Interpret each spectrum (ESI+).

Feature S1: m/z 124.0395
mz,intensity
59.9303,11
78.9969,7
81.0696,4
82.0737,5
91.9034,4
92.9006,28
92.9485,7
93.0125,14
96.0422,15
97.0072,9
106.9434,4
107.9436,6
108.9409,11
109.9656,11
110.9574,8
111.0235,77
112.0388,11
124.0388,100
Best ion formula, uncertain: C6H6NO2+. The call may need more than this one scan. Much of the strong signal is not assigned to this ion. The spectrum may be mixed. It comes off at 8.0 min. CE 32.

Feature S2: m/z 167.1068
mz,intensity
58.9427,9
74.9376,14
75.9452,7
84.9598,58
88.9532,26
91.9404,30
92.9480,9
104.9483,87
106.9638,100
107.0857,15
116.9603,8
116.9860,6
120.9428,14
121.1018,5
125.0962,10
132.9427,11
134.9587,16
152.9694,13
Likely inorganic or metal-containing ion. The spectrum may be mixed. It comes off at 8.1 min. CE 32.

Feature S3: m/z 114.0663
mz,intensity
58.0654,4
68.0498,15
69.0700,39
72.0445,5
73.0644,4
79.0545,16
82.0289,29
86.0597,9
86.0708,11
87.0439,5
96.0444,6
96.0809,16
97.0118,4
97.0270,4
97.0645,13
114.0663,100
The ion is C4H8N3O+. The spectrum may be mixed. It comes off at 8.1 min. CE 32.

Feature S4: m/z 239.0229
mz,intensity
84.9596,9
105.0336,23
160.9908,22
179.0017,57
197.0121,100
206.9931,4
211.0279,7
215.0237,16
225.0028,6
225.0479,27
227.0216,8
Neutral losses: C2H2O to 197.0121, C2H4O2 to 179.0017. Formula candidates: C7H11O7S+ (51% of fragment height). The spectrum may be mixed. It comes off at 8.0 min. CE 32.

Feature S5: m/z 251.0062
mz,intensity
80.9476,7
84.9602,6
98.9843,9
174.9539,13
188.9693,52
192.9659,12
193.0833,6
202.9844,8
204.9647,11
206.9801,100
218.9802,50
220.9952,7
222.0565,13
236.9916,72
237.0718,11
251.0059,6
Likely inorganic or metal-containing ion. The spectrum may be mixed. It comes off at 7.7 min. CE 32.

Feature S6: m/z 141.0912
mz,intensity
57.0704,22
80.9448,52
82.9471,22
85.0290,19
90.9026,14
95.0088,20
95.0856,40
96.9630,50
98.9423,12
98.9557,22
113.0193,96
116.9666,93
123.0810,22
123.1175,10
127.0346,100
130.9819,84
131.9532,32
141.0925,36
Best ion formula, uncertain: C8H13O2+. The call may need more than this one scan. Much of the strong signal is not assigned to this ion. The spectrum may be mixed. It comes off at 8.1 min. CE 32.

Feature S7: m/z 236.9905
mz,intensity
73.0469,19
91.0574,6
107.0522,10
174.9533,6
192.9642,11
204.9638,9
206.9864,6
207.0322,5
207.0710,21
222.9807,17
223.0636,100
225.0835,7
Likely siloxane background ion. The spectrum may be mixed. It comes off at 7.6 min. CE 32.

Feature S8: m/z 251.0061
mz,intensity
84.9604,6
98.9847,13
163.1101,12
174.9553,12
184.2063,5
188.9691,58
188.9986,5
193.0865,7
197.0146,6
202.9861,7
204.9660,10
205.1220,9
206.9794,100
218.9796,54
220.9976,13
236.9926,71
Likely inorganic or metal-containing ion. The spectrum may be mixed. It comes off at 8.1 min. CE 32.

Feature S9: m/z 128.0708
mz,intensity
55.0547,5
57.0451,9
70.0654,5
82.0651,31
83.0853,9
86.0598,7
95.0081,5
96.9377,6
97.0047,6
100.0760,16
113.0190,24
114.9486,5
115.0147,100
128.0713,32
The ion is C6H10NO2+. This scan alone may not settle the call. The spectrum may be mixed. It comes off at 7.6 min. CE 32.

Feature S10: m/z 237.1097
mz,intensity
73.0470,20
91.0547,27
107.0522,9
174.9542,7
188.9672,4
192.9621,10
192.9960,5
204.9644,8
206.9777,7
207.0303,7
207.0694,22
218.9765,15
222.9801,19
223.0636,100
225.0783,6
Likely siloxane background ion. The spectrum may be mixed. It comes off at 7.8 min. CE 32.

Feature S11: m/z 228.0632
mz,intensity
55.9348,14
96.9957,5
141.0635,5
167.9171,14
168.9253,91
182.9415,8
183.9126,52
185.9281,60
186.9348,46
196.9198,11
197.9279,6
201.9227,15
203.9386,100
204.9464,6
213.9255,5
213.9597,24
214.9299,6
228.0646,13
Likely inorganic or metal-containing ion. The spectrum may be mixed. It comes off at 7.9 min. CE 32.

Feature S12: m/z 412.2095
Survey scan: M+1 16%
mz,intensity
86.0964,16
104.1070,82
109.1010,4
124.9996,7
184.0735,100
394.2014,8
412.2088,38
Tentatively the lipid LPC 9:1;O (C17H34NO8P, [M+H]+). It comes off at 7.5 min. CE 32.
Annotated peaks: 86.0964 C5H12N+ | 104.1070 C5H14NO+ | 109.1010 C8H13+ | 124.9996 C2H6O4P+ | 184.0735 C5H15NO4P+ | 412.2088 C17H35NO8P+ (precursor)

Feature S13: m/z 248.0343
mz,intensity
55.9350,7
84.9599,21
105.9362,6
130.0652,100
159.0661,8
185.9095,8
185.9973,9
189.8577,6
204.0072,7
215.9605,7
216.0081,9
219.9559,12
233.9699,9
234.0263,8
Likely inorganic or metal-containing ion. This scan alone may not settle the call. It comes off at 7.9 min. CE 32.

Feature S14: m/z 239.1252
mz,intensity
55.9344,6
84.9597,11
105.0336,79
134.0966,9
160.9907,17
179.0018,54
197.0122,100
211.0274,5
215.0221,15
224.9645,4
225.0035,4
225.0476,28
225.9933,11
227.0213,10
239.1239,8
Likely siloxane background ion. This scan alone may not settle the call. The spectrum may be mixed. It comes off at 8.0 min. CE 32.

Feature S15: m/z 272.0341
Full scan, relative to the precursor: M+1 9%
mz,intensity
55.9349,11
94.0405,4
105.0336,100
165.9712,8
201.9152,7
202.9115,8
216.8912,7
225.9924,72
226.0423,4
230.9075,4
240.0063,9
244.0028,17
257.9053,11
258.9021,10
Likely inorganic or metal-containing ion. This scan alone may not settle the call. It comes off at 8.0 min. CE 32.

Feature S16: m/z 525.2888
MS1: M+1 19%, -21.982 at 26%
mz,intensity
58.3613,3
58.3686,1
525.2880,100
The ion is C22H46NaO12+. This ion alone may not settle the call. It comes off at 8.1 min. CE 32.

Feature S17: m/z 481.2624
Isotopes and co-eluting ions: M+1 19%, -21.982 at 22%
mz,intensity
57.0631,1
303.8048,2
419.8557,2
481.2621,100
The ion is C20H42NaO11+. This ion alone may not settle the call. It comes off at 7.8 min. CE 32.

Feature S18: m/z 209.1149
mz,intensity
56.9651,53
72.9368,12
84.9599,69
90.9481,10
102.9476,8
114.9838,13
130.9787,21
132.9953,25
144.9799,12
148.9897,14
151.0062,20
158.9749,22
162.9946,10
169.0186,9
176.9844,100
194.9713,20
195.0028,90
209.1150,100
Best ion formula, uncertain: C10H18NaO3+. The call may need more than this one scan. Much of the strong signal is not assigned to this ion. The spectrum may be mixed. It comes off at 8.1 min. CE 32.

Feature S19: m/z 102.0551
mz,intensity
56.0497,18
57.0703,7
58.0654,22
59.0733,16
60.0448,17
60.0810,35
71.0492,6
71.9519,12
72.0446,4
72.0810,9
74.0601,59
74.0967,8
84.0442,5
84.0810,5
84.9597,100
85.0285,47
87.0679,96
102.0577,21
Ion C4H8NO2+, likely [M+H]+ of C4H7NO2; structure open. The spectrum may be mixed. It comes off at 7.9 min. CE 32.

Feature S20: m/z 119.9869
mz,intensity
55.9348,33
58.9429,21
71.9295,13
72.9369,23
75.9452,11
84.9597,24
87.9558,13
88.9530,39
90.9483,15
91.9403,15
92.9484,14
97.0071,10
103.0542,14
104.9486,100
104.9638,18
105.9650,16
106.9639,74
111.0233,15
Likely inorganic or metal-containing ion. The spectrum may be mixed. It comes off at 8.2 min. CE 32.

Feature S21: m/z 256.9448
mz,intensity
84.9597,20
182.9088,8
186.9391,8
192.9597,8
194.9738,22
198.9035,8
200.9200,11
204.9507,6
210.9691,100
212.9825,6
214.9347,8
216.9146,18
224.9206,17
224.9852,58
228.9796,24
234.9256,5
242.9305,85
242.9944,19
Likely inorganic or metal-containing ion. The spectrum may be mixed. It comes off at 8.1 min. CE 32.

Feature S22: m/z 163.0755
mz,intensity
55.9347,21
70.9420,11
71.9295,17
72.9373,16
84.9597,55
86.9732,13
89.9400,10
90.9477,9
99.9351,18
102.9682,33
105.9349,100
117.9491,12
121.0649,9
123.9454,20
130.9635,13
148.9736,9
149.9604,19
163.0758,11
Likely inorganic or metal-containing ion. The spectrum may be mixed. It comes off at 8.2 min. CE 32.

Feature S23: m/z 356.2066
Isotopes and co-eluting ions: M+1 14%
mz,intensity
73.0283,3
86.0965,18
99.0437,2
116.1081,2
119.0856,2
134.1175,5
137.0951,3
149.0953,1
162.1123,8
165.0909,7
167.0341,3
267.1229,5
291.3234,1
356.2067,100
Formula candidates: C18H30NO6+ (80% of fragment height). If C18H30NO6+: main product ions: 267.1229 C14H19O5+, 167.0341 C8H7O4+, 165.0909 C10H13O2+, 162.1123 C7H16NO3+, 149.0953 C10H13O+, 134.1175 C6H16NO2+, 119.0856 C9H11+, 116.1081 C6H14NO+, 99.0437 C5H7O2+, 86.0965 C5H12N+, 73.0283 C3H5O2+. It comes off at 7.8 min. CE 32.

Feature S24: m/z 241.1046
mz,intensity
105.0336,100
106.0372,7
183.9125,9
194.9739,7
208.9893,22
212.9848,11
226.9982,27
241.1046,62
Not annotated. The spectrum may be mixed. It comes off at 8.0 min. CE 32.

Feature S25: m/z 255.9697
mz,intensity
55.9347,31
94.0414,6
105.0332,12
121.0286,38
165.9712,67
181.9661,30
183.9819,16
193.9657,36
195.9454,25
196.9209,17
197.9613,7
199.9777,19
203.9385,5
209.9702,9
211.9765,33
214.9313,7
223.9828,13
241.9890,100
Likely inorganic or metal-containing ion. The spectrum may be mixed. It comes off at 8.1 min. CE 32.

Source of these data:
Organism: Homo sapiens
Mass spectrometer: Thermo Q Exactive HF-X Orbitrap
This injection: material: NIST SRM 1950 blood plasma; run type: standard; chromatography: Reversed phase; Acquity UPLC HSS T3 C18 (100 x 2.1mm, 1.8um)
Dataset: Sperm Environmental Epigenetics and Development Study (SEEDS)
